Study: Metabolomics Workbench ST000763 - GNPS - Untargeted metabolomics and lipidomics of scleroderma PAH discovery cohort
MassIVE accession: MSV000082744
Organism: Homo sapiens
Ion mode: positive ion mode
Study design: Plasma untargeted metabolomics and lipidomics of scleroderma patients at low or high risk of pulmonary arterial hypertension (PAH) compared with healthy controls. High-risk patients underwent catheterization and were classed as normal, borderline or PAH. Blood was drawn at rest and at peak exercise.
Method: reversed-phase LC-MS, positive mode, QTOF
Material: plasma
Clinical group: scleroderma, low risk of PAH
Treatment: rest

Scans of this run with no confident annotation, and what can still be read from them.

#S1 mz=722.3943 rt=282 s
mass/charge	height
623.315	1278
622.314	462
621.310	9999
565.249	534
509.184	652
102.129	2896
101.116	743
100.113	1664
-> By mass alone: 102.129 C6H16N+, 100.113 C6H14N+. No confident formula. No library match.

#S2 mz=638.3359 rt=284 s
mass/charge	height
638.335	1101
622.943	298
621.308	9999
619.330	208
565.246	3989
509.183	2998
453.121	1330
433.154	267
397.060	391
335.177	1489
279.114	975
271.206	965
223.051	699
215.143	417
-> Tentative composition C33H54NO7P2+.
Ranked candidates for C33H50O7P2 [M+NH4]+: CC(C)(C)c1ccc(OP2OCC3(CO2)COP(=O)(Oc2ccc(C(C)(C)C)cc2C(C)(C)C)OC3)c(C(C)(C)C)c1 (0.39); other (0.61)

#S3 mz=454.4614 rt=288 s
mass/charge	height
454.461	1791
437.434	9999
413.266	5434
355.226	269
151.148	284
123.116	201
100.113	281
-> Likely the lipid FA 29:1 (C29H56O2, [M+NH4]+).

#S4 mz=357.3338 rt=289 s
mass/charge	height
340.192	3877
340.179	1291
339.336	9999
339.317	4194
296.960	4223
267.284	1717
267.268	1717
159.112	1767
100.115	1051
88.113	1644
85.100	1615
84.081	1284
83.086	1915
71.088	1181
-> By mass alone: 88.113 C5H14N+, 84.081 C5H10N+, 83.086 C6H11+. No confident formula. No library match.

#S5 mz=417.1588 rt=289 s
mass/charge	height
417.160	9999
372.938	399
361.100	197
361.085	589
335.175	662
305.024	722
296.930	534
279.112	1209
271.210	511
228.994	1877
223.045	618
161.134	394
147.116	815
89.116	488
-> Tentative composition C19H31O6P2+. This scan alone may not settle the call.

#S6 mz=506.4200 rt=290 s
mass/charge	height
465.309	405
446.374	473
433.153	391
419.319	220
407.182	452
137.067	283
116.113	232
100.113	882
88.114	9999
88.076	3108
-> By mass alone: 100.113 C6H14N+, 88.076 C4H10NO+. No confident formula. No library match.

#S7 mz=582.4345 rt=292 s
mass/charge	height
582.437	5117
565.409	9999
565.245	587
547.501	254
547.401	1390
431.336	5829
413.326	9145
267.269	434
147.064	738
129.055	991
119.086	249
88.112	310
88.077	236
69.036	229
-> Precursor loses NH3 to 565.409, H2O + NH3 to 547.401. Fragments: 565.409 C33H57O7+, 413.326 C24H45O5+. Tentative composition C33H60NO7+.

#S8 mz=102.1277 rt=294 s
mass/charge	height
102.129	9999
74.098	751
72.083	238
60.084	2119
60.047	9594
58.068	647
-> Tentative composition C6H16N+.

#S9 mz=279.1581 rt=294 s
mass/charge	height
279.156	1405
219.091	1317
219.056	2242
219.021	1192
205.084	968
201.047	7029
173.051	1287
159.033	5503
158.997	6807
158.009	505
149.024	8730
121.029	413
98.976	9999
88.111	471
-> Tentative composition C16H23O4+. May be an in-source fragment. Some main peaks are unassigned, so the spectrum may be mixed.

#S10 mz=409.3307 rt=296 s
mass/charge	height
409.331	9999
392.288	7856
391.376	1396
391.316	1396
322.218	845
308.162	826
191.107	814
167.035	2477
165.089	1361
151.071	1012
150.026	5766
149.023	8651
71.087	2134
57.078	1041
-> Tentative composition C25H45O4+. This scan alone may not settle the call.

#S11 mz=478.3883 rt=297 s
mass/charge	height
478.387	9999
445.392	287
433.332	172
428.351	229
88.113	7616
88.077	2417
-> Tentative composition C29H52NO4+.

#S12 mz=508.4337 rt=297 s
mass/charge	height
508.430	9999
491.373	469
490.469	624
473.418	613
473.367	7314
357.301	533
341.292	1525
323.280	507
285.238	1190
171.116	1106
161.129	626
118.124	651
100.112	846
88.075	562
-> By mass alone: 118.124 C6H16NO+, 100.112 C6H14N+, 88.075 C4H10NO+. No confident formula. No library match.

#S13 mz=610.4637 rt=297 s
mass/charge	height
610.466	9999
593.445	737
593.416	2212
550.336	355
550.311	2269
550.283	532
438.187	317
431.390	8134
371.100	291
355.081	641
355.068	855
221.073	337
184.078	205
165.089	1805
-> C35H64NO7+; most likely C35H60O7 as [M+NH4]+. No structure assigned. This scan alone may not settle the call.
Ranked candidates for C35H60O7 [M+NH4]+: Cc1c(C)c2c(c(C)c1OC1OC(CO)C(O)C(O)C1O)CCC(C)(CCCC(C)CCCC(C)CCCC(C)C)O2 (0.33); Cc1c(C)c2c(c(C)c1OC1OC(C(O)CO)C(O)C1O)CCC(C)(CCCC(C)CCCC(C)CCCC(C)C)O2 (0.03); other (0.64)

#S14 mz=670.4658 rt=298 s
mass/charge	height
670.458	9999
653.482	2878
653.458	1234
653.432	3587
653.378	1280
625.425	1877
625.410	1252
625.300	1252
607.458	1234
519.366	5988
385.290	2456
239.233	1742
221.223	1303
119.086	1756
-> Precursor loses C2H7N to 625.410. By mass alone: 119.086 C9H11+. No confident formula. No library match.

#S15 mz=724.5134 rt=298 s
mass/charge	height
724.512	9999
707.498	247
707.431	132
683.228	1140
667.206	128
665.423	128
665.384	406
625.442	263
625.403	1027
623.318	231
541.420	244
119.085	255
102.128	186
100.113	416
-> By mass alone: 102.128 C6H16N+, 100.113 C6H14N+. No confident formula. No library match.
